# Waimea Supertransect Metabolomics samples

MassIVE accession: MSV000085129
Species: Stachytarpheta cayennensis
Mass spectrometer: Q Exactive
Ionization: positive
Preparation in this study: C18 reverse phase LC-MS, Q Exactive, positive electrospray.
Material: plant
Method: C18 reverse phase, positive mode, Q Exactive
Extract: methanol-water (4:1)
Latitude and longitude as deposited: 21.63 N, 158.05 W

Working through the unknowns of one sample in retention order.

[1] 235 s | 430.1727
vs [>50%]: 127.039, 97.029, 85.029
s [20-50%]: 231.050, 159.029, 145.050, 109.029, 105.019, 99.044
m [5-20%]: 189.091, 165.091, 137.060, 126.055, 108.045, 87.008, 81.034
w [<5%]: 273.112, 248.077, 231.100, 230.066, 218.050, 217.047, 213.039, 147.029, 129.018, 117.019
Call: By mass alone: 159.029 C6H7O5+, 145.050 C6H9O4+, 127.039 C6H7O3+, 126.055 C6H8NO2+, 109.029 C6H5O2+, 108.045 C6H6NO+, 105.019 C3H5O4+, 99.044 C5H7O2+, 97.029 C5H5O2+, 87.008 C3H3O3+, 85.029 C4H5O2+, 81.034 C5H5O+. Tentative formulas, best first: C16H32NO10S+, score 0.25.

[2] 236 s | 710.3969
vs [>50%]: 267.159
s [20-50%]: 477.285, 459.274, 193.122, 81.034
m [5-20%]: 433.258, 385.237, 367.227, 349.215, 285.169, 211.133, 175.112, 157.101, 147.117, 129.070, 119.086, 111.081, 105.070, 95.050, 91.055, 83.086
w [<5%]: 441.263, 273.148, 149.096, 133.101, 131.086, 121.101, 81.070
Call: By mass alone: 157.101 C12H13+, 147.117 C11H15+, 129.070 C10H9+, 119.086 C9H11+, 111.081 C7H11O+, 105.070 C8H9+, 95.050 C6H7O+, 91.055 C7H7+, 83.086 C6H11+, 81.034 C5H5O+.

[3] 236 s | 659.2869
vs [>50%]: 659.291 [C29H48NaO15+ (precursor)], 451.230 [C22H36NaO8+]
s [20-50%]: 453.246 [C22H38NaO8+], 435.236 [C22H36NaO7+], 433.220 [C22H34NaO7+], 229.032 [C7H10NaO7+]
m [5-20%]: 627.256, 609.248, 413.175, 403.209 [C21H32NaO6+], 261.182 [C15H26NaO2+], 231.048 [C7H12NaO7+], 199.021 [C6H8NaO6+], 181.010 [C6H6NaO5+], 151.000 [C5H4NaO4+]
w [<5%]: 641.280 [C29H46NaO14+ loss of H2O], 615.298 [C28H48NaO13+ loss of CO2], 487.214 [C21H36NaO11+], 421.217, 401.193, 245.188 [C15H26NaO+], 204.183, 167.032 [C6H8NaO4+], 107.086 [C8H11+], 96.018, 95.086 [C7H11+], 93.070 [C7H9+], 81.070 [C6H9+]
Call: Ion formula probably C29H48NaO15+.

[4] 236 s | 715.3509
vs [>50%]: 715.350 [C33H56NaO15+ (precursor)]
m [5-20%]: 487.215 [C21H36NaO11+], 469.204 [C21H34NaO10+]
w [<5%]: 697.341 [C33H54NaO14+ loss of H2O], 671.325 [C31H52NaO14+ loss of C2H4O], 443.188 [C19H32NaO10+], 269.136 [C12H22NaO5+], 251.126 [C12H20NaO4+], 243.084 [C9H16NaO6+], 193.122 [C12H17O2+], 175.112 [C12H15O+], 157.102 [C12H13+], 147.117 [C11H15+], 133.101 [C10H13+], 131.086 [C10H11+], 127.039 [C6H7O3+], 121.101 [C9H13+], 119.086 [C9H11+], 107.086 [C8H11+], 105.070 [C8H9+], 97.029 [C5H5O2+], 95.050 [C6H7O+], 93.070 [C7H9+], 91.055 [C7H7+], 85.029 [C4H5O2+], 83.086 [C6H11+], 81.070 [C6H9+], 81.034 [C5H5O+]
Call: Ion formula probably C33H56NaO15+.

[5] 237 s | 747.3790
vs [>50%]: 747.377 [C34H60NaO16+ (precursor)]
m [5-20%]: 501.229, 487.214, 443.192 [C21H31O10+], 85.029 [C4H5O2+]
w [<5%]: 729.361, 703.352 [C32H56NaO15+ loss of C2H4O], 469.207, 309.052, 283.152 [C13H24NaO5+], 269.061, 201.163 [C15H21+], 199.147, 193.123 [C12H17O2+], 167.071 [C9H11O3+], 149.096 [C10H13O+], 145.101 [C11H13+], 121.102 [C9H13+], 119.086 [C9H11+], 107.086 [C8H11+], 97.029 [C5H5O2+], 95.086 [C7H11+], 95.050 [C6H7O+], 93.070 [C7H9+], 91.055 [C7H7+], 83.086 [C6H11+], 81.070 [C6H9+], 81.034 [C5H5O+]
Call: Likely formula C34H60O16 ([M+Na]+, ion C34H60NaO16+).

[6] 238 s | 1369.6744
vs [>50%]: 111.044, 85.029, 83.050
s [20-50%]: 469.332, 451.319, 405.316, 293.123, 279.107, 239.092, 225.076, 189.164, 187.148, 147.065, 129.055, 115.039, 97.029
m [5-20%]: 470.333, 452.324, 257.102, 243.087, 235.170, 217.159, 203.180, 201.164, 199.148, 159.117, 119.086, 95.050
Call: By mass alone: 159.117 C12H15+, 147.065 C6H11O4+, 129.055 C6H9O3+, 119.086 C9H11+, 115.039 C5H7O3+, 111.044 C6H7O2+, 97.029 C5H5O2+, 95.050 C6H7O+, 85.029 C4H5O2+, 83.050 C5H7O+.

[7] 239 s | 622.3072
vs [>50%]: 203.179 [C15H23+], 147.117 [C11H15+], 109.101 [C8H13+], 107.086 [C8H11+], 105.070 [C8H9+], 95.086 [C7H11+], 81.070 [C6H9+]
s [20-50%]: 161.132 [C12H17+], 135.117 [C10H15+], 133.101 [C10H13+], 121.101 [C9H13+], 119.086 [C9H11+], 93.070 [C7H9+]
m [5-20%]: 215.107 [C14H15O2+], 205.122 [C13H17O2+], 175.148 [C13H19+], 173.044 [C7H9O5+], 163.148 [C12H19+], 159.117 [C12H15+], 145.101 [C11H13+], 141.018 [C6H5O4+], 125.060 [C7H9O2+], 123.117 [C9H15+], 91.055 [C7H7+], 85.029 [C4H5O2+], 79.055 [C6H7+]
w [<5%]: 187.112 [C13H15O+], 95.050 [C6H7O+]
Call: Ion formula probably C28H48NO14+.

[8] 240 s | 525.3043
vs [>50%]: 525.302 [C26H46NaO9+ (precursor)]
s [20-50%]: 345.240 [C20H34NaO3+], 259.205 [C18H27O+], 203.053 [C6H12NaO6+], 99.081 [C6H11O+], 85.065 [C5H9O+]
m [5-20%]: 481.240, 347.255, 277.177 [C15H26NaO3+], 275.197, 201.164 [C15H21+], 164.079, 163.075 [C10H11O2+], 147.117 [C11H15+], 127.039 [C6H7O3+], 121.102 [C9H13+]
w [<5%]: 289.053 [C9H14NaO9+], 287.037 [C9H12NaO9+], 199.149 [C15H19+], 195.065 [C10H11O4+], 185.133 [C14H17+], 123.117 [C9H15+], 119.086 [C9H11+], 107.086 [C8H11+], 105.070 [C8H9+], 95.086 [C7H11+], 85.029 [C4H5O2+], 81.070 [C6H9+]
Call: Ion formula probably C26H46NaO9+. A better scan would help confirm this.

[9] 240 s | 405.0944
vs [>50%]: 405.094 [C21H18NaO7+ (precursor)]
s [20-50%]: 307.021 [C15H8NaO6+ loss of C6H10O]
m [5-20%]: 279.026 [C14H8NaO5+]
w [<5%]: 308.029 [C15H9NaO6+•]
Call: Likely formula C21H18O7 ([M+Na]+, ion C21H18NaO7+).

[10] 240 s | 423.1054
vs [>50%]: 405.094 [C21H18NaO7+ loss of H2O]
s [20-50%]: 423.106 [C21H20NaO8+ (precursor)], 307.021 [C15H8NaO6+]
m [5-20%]: 308.029 [C15H9NaO6+•], 279.026 [C14H8NaO5+], 203.052 [C6H12NaO6+], 201.037 [C6H10NaO6+]
w [<5%]: 245.188
Call: Ion formula probably C21H20NaO8+.

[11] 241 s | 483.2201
vs [>50%]: 483.220 [C22H36NaO10+ (precursor)]
s [20-50%]: 285.039, 259.060 [C14H11O5+], 235.133 [C14H19O3+]
m [5-20%]: 303.050, 257.044 [C14H9O5+]
w [<5%]: 321.167 [C16H26NaO5+], 275.055, 231.066 [C13H11O4+], 229.050 [C13H9O4+], 217.159, 217.123 [C14H17O2+], 207.066, 203.053, 193.050 [C10H9O4+], 159.030, 153.018 [C7H5O4+], 127.040 [C6H7O3+], 109.029, 105.019, 97.029, 95.086, 85.029 [C4H5O2+]
Call: Ion formula probably C22H36NaO10+.

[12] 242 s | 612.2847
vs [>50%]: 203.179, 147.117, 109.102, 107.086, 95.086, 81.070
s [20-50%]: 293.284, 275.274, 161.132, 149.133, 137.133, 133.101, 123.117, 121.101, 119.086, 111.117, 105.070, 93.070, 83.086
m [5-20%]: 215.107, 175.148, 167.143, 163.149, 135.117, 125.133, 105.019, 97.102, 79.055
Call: By mass alone: 167.143 C11H19O+, 163.149 C12H19+, 161.132 C12H17+, 149.133 C11H17+, 147.117 C11H15+, 137.133 C10H17+, 135.117 C10H15+, 133.101 C10H13+, 125.133 C9H17+, 123.117 C9H15+, 121.101 C9H13+, 119.086 C9H11+, 111.117 C8H15+, 109.102 C8H13+, 107.086 C8H11+, 105.070 C8H9+, 105.019 C3H5O4+, 97.102 C7H13+, 95.086 C7H11+, 93.070 C7H9+, 83.086 C6H11+, 79.055 C6H7+. Tentative formulas, best first: C26H46NO15+, score 0.46.

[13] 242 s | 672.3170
vs [>50%]: 233.117 [C14H17O3+]
s [20-50%]: 329.174 [C20H25O4+], 215.107 [C14H15O2+], 209.081 [C11H13O4+], 137.060 [C8H9O2+], 97.065 [C6H9O+], 85.029 [C4H5O2+]
m [5-20%]: 311.164 [C20H23O3+], 249.080, 191.070 [C11H11O3+], 177.055 [C10H9O3+], 163.075 [C10H11O2+], 129.055 [C6H9O3+], 123.117 [C9H15+], 111.044 [C6H7O2+], 107.086 [C8H11+], 95.086 [C7H11+], 81.071 [C6H9+]
w [<5%]: 347.185, 327.144 [C16H23O7+], 309.133, 285.148, 195.066 [C10H11O4+], 189.091, 149.060, 135.080, 109.101 [C8H13+], 83.050
Call: Ion formula probably C30H51NNaO14+. Another ion of the same compound would help confirm this.

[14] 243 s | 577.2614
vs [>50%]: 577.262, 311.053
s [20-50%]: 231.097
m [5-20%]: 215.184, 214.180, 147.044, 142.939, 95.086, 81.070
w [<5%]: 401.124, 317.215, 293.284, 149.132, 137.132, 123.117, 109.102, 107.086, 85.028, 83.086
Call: By mass alone: 95.086 C7H11+, 81.070 C6H9+.

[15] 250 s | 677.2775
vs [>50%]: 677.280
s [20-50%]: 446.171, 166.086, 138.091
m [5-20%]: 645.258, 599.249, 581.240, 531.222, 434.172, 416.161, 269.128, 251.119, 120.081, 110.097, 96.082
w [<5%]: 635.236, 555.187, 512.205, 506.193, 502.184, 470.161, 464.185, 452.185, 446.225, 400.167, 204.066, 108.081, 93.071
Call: Precursor loses C6H10O4 to 531.222. By mass alone: 138.091 C8H12NO+, 120.081 C8H10N+, 108.081 C7H10N+. Often a marker: 120.081 (phenylalanine immonium); isomers are possible.

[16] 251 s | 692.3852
vs [>50%]: 285.169 [C15H25O5+], 211.133 [C12H19O3+], 193.122 [C12H17O2+]
s [20-50%]: 495.295 [C27H43O8+], 459.273, 267.159 [C15H23O4+], 175.112 [C12H15O+], 157.101 [C12H13+], 95.050 [C6H7O+], 83.086 [C6H11+], 81.034 [C5H5O+]
m [5-20%]: 477.284, 149.096 [C10H13O+], 147.117 [C11H15+], 133.101 [C10H13+], 131.086 [C10H11+], 129.070 [C10H9+], 121.101 [C9H13+], 119.086 [C9H11+], 111.081 [C7H11O+], 105.070 [C8H9+], 93.070 [C7H9+], 91.055 [C7H7+], 85.029 [C4H5O2+], 83.050 [C5H7O+], 81.070 [C6H9+], 79.055 [C6H7+]
w [<5%]: 385.237
Call: Probably MGDG 24:4;O4, C33H54O14, as [M+NH4]+.

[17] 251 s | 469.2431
vs [>50%]: 469.243 [C24H37O9+ (precursor)], 338.081, 310.086, 147.117 [C11H15+], 109.102 [C8H13+], 95.086 [C7H11+], 93.070 [C7H9+]
s [20-50%]: 320.069, 261.183, 203.179 [C15H23+], 165.091 [C10H13O2+], 161.133 [C12H17+], 135.117 [C10H15+], 133.101 [C10H13+], 121.101 [C9H13+], 119.086 [C9H11+], 107.086 [C8H11+], 105.070 [C8H9+], 81.071 [C6H9+]
m [5-20%]: 294.092, 249.057, 247.042, 231.049, 210.034, 127.039 [C6H7O3+], 123.117 [C9H15+], 91.055 [C7H7+], 85.029 [C4H5O2+]
Call: Ion formula probably C24H37O9+. Another ion of the same compound would help confirm this.

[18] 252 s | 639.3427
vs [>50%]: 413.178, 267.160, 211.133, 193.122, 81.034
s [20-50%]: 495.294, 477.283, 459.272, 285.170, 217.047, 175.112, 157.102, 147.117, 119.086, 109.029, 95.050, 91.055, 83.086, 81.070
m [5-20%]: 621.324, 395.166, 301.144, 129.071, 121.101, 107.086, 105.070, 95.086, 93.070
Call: By mass alone: 157.102 C12H13+, 147.117 C11H15+, 121.101 C9H13+, 119.086 C9H11+, 109.029 C6H5O2+, 105.070 C8H9+, 95.086 C7H11+, 95.050 C6H7O+, 93.070 C7H9+, 91.055 C7H7+, 81.034 C5H5O+. Often a marker: 91.055 (benzyl or tropylium); isomers are possible.

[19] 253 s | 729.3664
vs [>50%]: 729.366 [C34H58NaO15+ (precursor)]
m [5-20%]: 501.230 [C22H38NaO11+], 469.205 [C21H34NaO10+]
w [<5%]: 639.301, 283.151, 243.085 [C9H16NaO6+], 193.123 [C12H17O2+], 175.112 [C12H15O+], 163.075 [C10H11O2+], 157.102 [C12H13+], 149.097 [C10H13O+], 147.117 [C11H15+], 133.101 [C10H13+], 131.086 [C10H11+], 129.070 [C10H9+], 127.039 [C6H7O3+], 121.102 [C9H13+], 119.086 [C9H11+], 107.086 [C8H11+], 105.070 [C8H9+], 97.029 [C5H5O2+], 95.050 [C6H7O+], 93.070 [C7H9+], 91.055 [C7H7+], 85.029 [C4H5O2+], 83.086 [C6H11+], 81.070 [C6H9+], 79.055 [C6H7+]
Call: Ion formula probably C34H58NaO15+.
